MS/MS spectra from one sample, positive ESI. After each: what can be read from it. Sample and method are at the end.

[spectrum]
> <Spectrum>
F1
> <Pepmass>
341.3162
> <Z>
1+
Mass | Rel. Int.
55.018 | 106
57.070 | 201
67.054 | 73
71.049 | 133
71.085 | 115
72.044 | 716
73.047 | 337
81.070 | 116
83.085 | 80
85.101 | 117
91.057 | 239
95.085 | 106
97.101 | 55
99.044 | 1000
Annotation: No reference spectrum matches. No confident formula. By mass alone: 99.044 C5H7O2+, 97.101 C7H13+, 95.085 C7H11+, 85.101 C6H13+, 83.085 C6H11+, 81.070 C6H9+, 72.044 C3H6NO+, 71.085 C5H11+, 71.049 C4H7O+, 67.054 C5H7+, 57.070 C4H9+, 55.018 C3H3O+. Retention time: 20.2 min.

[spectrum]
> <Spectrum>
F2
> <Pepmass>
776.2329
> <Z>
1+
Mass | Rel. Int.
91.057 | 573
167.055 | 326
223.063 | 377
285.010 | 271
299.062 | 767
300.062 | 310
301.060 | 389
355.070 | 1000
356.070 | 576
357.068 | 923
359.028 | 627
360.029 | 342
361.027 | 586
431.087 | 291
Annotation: Reads as siloxane background ion. This scan alone may not settle the call. Confidence 0.93. Retention time: 20.1 min.

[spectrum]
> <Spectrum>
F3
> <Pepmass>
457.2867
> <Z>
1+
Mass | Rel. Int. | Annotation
289.099 | 49 | C16H18O3P+ loss of C12H24
345.161 | 264 | C20H26O3P+ loss of C8H16
401.224 | 724 | C24H34O3P+ loss of C4H8
457.286 | 1000 | C28H42O3P+ (precursor)
Annotation: C28H42O3P+; most likely C28H41O3P as [M+H]+. No structure assigned. Confidence 0.71. Retention time: 20.3 min.
Candidates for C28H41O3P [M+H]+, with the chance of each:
27% CC(C)(C)c1cc(C(C)(C)C)c2op(O)oc3c(C(C)(C)C)cc(C(C)(C)C)cc3c2c1
73% other

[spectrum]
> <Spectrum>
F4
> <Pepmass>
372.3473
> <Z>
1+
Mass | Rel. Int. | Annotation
57.070 | 214 | C4H9+
59.049 | 259 | C3H7O+
71.085 | 233 | C5H11+
73.047 | 435 | 
91.057 | 309 | 
101.059 | 521 | C5H9O2+
102.063 | 217 | 
111.044 | 1000 | C6H7O2+
112.047 | 349 | 
129.054 | 874 | C6H9O3+
130.057 | 257 | 
147.065 | 267 | 
149.045 | 231 | 
286.011 | 210 | 
Annotation: Ion formula probably C22H46NO3+. Confidence 0.79. Retention time: 20.2 min.
Candidates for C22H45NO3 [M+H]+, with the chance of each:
14% 3-hydroxypropyl N-octadecylcarbamate, CCCCCCCCCCCCCCCCCCNC(=O)OCCCO
86% other

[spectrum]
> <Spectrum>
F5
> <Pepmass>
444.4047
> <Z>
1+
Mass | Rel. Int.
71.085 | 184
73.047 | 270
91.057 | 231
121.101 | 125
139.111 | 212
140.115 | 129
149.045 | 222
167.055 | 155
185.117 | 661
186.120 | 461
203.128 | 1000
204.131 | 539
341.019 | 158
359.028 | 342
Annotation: C26H54NO4+; most likely C26H50O4 as [M+NH4]+. No structure assigned. Much of the strong signal is not assigned to this ion. Retention time: 20.3 min.

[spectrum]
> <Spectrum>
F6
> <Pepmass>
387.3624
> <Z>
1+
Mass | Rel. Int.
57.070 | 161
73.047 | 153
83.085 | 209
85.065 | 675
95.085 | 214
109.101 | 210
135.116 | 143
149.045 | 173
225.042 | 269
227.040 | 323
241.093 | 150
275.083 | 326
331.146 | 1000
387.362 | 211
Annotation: Ion formula probably C27H47O+. Retention time: 20.1 min.

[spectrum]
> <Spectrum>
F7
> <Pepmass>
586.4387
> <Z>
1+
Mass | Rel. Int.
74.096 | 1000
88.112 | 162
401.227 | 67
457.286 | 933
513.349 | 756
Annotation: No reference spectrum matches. Formula candidates: C36H61NO3P+ (81% of fragment height). By mass alone: 88.112 C5H14N+, 74.096 C4H12N+. Retention time: 20.3 min.

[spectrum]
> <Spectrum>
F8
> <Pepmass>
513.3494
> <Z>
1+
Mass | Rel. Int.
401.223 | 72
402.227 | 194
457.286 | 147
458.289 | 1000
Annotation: Ion formula probably C32H50O3P+. This scan alone may not settle the call. Much of the strong signal is not assigned to this ion. Retention time: 20.3 min.

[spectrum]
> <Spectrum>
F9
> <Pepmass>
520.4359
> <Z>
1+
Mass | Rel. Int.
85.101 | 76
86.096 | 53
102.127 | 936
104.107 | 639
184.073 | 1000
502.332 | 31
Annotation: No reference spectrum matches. Formula candidates: C32H58NO4+ (76% of fragment height). By mass alone: 104.107 C5H14NO+, 102.127 C6H16N+, 86.096 C5H12N+, 85.101 C6H13+. Commonly read as 104.107 (choline), though other structures fit. Retention time: 20.3 min.

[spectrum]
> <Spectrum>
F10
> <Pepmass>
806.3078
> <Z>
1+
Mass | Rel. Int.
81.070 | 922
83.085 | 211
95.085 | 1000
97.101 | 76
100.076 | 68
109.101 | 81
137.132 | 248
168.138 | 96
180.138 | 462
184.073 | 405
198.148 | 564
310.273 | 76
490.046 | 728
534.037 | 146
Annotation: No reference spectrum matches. No confident formula. By mass alone: 168.138 C10H18NO+, 137.132 C10H17+, 109.101 C8H13+, 100.076 C5H10NO+, 97.101 C7H13+, 95.085 C7H11+, 83.085 C6H11+, 81.070 C6H9+. Retention time: 20.2 min.

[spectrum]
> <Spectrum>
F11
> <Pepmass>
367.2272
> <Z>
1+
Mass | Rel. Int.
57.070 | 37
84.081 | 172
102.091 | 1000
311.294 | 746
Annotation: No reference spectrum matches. No confident formula. By mass alone: 102.091 C5H12NO+, 84.081 C5H10N+. Commonly read as 84.081 (lysine or pipecolate immonium), though other structures fit. Retention time: 20.0 min.

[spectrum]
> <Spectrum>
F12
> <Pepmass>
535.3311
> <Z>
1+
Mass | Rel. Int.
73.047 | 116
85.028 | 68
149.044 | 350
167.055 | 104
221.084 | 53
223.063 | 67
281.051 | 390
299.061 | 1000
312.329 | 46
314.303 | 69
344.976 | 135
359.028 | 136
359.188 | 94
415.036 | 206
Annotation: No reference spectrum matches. No confident formula. By mass alone: 149.044 C5H9O5+, 85.028 C4H5O2+. Retention time: 20.3 min.

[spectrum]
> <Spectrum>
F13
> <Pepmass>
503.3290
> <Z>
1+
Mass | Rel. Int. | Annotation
251.046 | 42 | C12H12O4P+
307.109 | 222 | C16H20O4P+ loss of C14H28
335.140 | 141 | C18H24O4P+ loss of C12H24
363.171 | 376 | C20H28O4P+ loss of C10H20
391.203 | 1000 | C22H32O4P+ loss of C8H16
447.265 | 364 | C26H40O4P+ loss of C4H8
503.327 | 60 | C30H48O4P+ (precursor)
Annotation: [M+H]+ of C30H47O4P; best candidate, uncertain: bis(2,4-ditert-butylphenyl) ethyl phosphate, CCOP(=O)(Oc1ccc(C(C)(C)C)cc1C(C)(C)C)Oc1ccc(C(C)(C)C)cc1C(C)(C)C. Confidence 0.65. Retention time: 20.3 min.
Candidates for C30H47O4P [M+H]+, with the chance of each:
65% bis(2,4-ditert-butylphenyl) ethyl phosphate, CCOP(=O)(Oc1ccc(C(C)(C)C)cc1C(C)(C)C)Oc1ccc(C(C)(C)C)cc1C(C)(C)C
35% other

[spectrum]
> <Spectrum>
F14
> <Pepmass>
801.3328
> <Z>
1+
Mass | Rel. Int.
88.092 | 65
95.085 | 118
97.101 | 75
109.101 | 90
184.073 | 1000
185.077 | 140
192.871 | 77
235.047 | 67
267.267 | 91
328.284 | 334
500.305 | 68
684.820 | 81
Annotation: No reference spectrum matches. No confident formula. By mass alone: 109.101 C8H13+, 97.101 C7H13+, 95.085 C7H11+. Retention time: 20.3 min.

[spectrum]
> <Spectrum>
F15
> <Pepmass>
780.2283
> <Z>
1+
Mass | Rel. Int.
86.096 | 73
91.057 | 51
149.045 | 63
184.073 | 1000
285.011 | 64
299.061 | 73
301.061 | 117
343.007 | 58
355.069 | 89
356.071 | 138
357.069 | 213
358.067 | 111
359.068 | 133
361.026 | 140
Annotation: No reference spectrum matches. No confident formula. By mass alone: 149.045 C6H5N4O+, 86.096 C5H12N+. Retention time: 20.1 min.

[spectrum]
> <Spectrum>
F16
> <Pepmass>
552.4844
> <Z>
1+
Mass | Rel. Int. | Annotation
71.085 | 155 | C5H11+
85.101 | 125 | C6H13+
89.059 | 1000 | 
97.101 | 56 | C7H13+
111.116 | 52 | C8H15+
133.085 | 651 | 
177.112 | 183 | 
221.083 | 96 | 
223.081 | 51 | 
225.043 | 59 | 
239.095 | 92 | 
283.175 | 179 | C12H27O7+
341.340 | 49 | 
535.456 | 123 | C30H63O7+ loss of NH3
Annotation: [M+NH4]+ of C30H62O7; a weak lead is CCCCCCCCCCCCCCCCCCOCCOCCOCCOCCOCCOCCO or something close to it. Confidence 0.64. Retention time: 20.1 min.
Candidates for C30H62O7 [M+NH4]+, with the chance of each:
64% CCCCCCCCCCCCCCCCCCOCCOCCOCCOCCOCCOCCO
36% other

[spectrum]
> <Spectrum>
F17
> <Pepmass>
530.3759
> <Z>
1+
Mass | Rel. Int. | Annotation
104.107 | 413 | 
105.110 | 107 | 
184.073 | 548 | 
185.077 | 132 | 
401.225 | 79 | 
457.286 | 1000 | C28H42O3P+ loss of C4H11N
513.349 | 790 | C32H50O3P+ loss of NH3
Annotation: Ion formula probably C32H53NO3P+. Another ion of the same compound would help confirm this. Confidence 0.70. Retention time: 20.3 min.

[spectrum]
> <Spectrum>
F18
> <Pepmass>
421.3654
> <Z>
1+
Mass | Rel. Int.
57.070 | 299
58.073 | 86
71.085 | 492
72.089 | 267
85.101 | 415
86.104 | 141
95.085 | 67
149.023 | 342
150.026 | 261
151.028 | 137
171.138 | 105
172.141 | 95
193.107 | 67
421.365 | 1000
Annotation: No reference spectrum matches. No confident formula. By mass alone: 171.138 C10H19O2+, 95.085 C7H11+, 85.101 C6H13+, 71.085 C5H11+, 57.070 C4H9+. Retention time: 20.1 min.

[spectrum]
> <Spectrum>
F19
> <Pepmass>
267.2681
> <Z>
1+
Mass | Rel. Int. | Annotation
55.054 | 129 | C4H7+
57.033 | 127 | C3H5O+
57.070 | 459 | C4H9+
67.054 | 186 | C5H7+
69.070 | 218 | C5H9+ loss of C13H26O
71.049 | 164 | C4H7O+ loss of C14H28
81.070 | 482 | C6H9+ loss of C12H26O
83.085 | 140 | C6H11+ loss of C12H24O
85.065 | 66 | C5H9O+ loss of C13H26
95.085 | 564 | C7H11+ loss of C11H24O
109.101 | 195 | C8H13+ loss of C10H22O
155.143 | 183 | C10H19O+ loss of C8H16
169.159 | 1000 | C11H21O+ loss of C7H14
183.174 | 63 | C12H23O+ loss of C6H12
Annotation: Ion formula C18H35O+; adduct and structure open. Likely class: Fatty Acyls. Confidence 1.00. Retention time: 20.2 min.

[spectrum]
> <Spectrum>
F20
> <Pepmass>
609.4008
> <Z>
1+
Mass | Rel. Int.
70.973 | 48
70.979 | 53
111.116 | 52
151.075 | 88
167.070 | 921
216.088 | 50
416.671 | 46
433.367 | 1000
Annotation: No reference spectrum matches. Formula candidates: C35H53N4O5+ (80% of fragment height). Mass differences fit C6H8O6 to 433.367. By mass alone: 151.075 C9H11O2+, 111.116 C8H15+. Retention time: 20.2 min.

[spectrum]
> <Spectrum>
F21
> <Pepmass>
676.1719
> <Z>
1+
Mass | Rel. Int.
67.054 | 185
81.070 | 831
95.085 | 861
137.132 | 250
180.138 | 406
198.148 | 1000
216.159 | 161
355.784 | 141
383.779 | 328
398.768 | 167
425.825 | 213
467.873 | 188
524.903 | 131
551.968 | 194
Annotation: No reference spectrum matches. Formula candidates: C27H34NO19+ (59% of fragment height). If C27H34NO19+: fragment formulas: 216.159 C11H22NO3+, 198.148 C11H20NO2+, 180.138 C11H18NO+, 137.132 C10H17+, 95.085 C7H11+, 81.070 C6H9+, 67.054 C5H7+. Retention time: 20.2 min.

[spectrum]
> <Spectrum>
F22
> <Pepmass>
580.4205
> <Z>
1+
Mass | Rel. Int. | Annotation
95.085 | 48 | C7H11+
109.101 | 52 | C8H13+
121.101 | 39 | 
123.116 | 41 | C9H15+
135.116 | 92 | C10H15+
147.116 | 114 | C11H15+
149.132 | 67 | C11H17+
161.132 | 141 | C12H17+
175.147 | 48 | C13H19+
189.163 | 46 | C14H21+
203.179 | 48 | C15H23+
215.179 | 46 | C16H23+
243.210 | 77 | C18H27+
369.351 | 1000 | C27H45+
Annotation: [M+NH4]+ of C33H54O7; a weak lead is Cholesterol glucosiduronate, CC(C)CCCC(C)C1CCC2C3CC=C4CC(OC5OC(C(=O)O)C(O)C(O)C5O)CCC4(C)C3CCC12C or something close to it. Confidence 0.52. Retention time: 20.1 min.
Candidates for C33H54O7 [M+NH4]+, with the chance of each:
26% Cholesterol glucosiduronate, CC(C)CCCC(C)C1CCC2C3CC=C4CC(OC5OC(C(=O)O)C(O)C(O)C5O)CCC4(C)C3CCC12C
74% other

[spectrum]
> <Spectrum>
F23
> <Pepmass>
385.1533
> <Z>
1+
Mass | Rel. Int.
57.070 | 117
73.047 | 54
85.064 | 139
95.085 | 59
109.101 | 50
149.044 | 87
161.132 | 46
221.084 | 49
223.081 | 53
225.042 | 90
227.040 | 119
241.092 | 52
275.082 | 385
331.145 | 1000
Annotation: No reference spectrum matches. No confident formula. By mass alone: 149.044 C5H9O5+, 109.101 C8H13+, 95.085 C7H11+, 85.064 C5H9O+, 57.070 C4H9+. Retention time: 20.0 min.

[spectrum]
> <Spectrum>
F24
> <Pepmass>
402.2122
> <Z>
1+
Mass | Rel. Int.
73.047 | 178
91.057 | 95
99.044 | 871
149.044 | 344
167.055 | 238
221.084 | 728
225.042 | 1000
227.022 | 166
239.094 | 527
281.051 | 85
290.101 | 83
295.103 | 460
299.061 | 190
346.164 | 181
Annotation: Reads as siloxane background ion. Confidence 0.95. Retention time: 20.3 min.

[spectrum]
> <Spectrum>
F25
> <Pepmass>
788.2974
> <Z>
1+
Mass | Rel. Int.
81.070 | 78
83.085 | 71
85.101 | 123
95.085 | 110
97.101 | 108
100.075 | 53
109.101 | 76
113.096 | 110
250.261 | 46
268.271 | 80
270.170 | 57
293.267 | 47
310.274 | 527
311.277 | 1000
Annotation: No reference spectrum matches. No confident formula. By mass alone: 113.096 C7H13O+, 109.101 C8H13+, 100.075 C5H10NO+, 97.101 C7H13+, 95.085 C7H11+, 85.101 C6H13+, 83.085 C6H11+, 81.070 C6H9+. Retention time: 20.1 min.

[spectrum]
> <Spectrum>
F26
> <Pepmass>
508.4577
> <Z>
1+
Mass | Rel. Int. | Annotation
71.085 | 176 | C5H11+
83.085 | 36 | 
85.101 | 151 | C6H13+
89.059 | 1000 | 
97.101 | 68 | C7H13+
104.107 | 49 | 
111.117 | 40 | C8H15+
123.024 | 40 | 
133.086 | 737 | 
151.096 | 65 | C6H15O4+
177.112 | 147 | 
195.122 | 56 | C8H19O5+
239.149 | 292 | C10H23O6+
491.433 | 131 | 
Annotation: [M+NH4]+ of C28H58O6; a weak lead is 2-[2-[2-[2-(2-octadecoxyethoxy)ethoxy]ethoxy]ethoxy]ethanol, CCCCCCCCCCCCCCCCCCOCCOCCOCCOCCOCCO or something close to it. Likely class: Organooxygen compounds. Confidence 0.59. Retention time: 20.3 min.
Candidates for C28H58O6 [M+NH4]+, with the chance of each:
59% 2-[2-[2-[2-(2-octadecoxyethoxy)ethoxy]ethoxy]ethoxy]ethanol, CCCCCCCCCCCCCCCCCCOCCOCCOCCOCCOCCO
41% other

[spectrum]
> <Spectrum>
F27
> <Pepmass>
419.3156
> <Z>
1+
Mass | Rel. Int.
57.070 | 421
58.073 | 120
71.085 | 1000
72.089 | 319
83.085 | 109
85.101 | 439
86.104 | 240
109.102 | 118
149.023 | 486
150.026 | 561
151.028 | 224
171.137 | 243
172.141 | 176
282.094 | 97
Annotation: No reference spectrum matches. No confident formula. By mass alone: 171.137 C10H19O2+, 85.101 C6H13+, 83.085 C6H11+, 71.085 C5H11+, 57.070 C4H9+. Retention time: 20.0 min.

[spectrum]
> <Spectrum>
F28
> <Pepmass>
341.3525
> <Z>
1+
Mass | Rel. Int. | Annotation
55.018 | 49 | C3H3O+
57.070 | 56 | C4H9+
71.049 | 47 | C4H7O+
71.085 | 46 | C5H11+
72.044 | 1000 | C3H6NO+
73.046 | 96 | 
85.101 | 30 | 
91.057 | 53 | 
99.044 | 354 | 
341.353 | 490 | C21H45N2O+ (precursor)
Annotation: Ion formula probably C21H45N2O+. This spectrum alone may not be enough to confirm it. Confidence 0.58. Retention time: 20.1 min.
Candidates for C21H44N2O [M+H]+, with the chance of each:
41% N-[3-(dimethylamino)propyl]hexadecanamide, CCCCCCCCCCCCCCCC(=O)NCCCN(C)C
59% other

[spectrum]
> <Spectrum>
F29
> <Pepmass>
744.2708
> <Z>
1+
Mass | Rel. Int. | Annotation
69.070 | 147 | C5H9+
71.086 | 43 | C5H11+
74.024 | 56 | 
83.085 | 217 | C6H11+
85.101 | 46 | C6H13+
97.101 | 214 | C7H13+
111.116 | 81 | C8H15+
184.074 | 47 | 
240.268 | 248 | C16H34N+
266.247 | 134 | C17H32NO+
490.046 | 1000 | C17H16NO16+
490.127 | 49 | 
534.035 | 287 | C18H16NO18+
744.269 | 56 | C33H46NO18+ (precursor)
Annotation: Ion formula probably C33H46NO18+. This scan alone may not settle the call. Confidence 0.80. Retention time: 20.0 min.

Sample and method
Organism: Homo sapiens
Mass spectrometer: Orbitrap Eclipse
Study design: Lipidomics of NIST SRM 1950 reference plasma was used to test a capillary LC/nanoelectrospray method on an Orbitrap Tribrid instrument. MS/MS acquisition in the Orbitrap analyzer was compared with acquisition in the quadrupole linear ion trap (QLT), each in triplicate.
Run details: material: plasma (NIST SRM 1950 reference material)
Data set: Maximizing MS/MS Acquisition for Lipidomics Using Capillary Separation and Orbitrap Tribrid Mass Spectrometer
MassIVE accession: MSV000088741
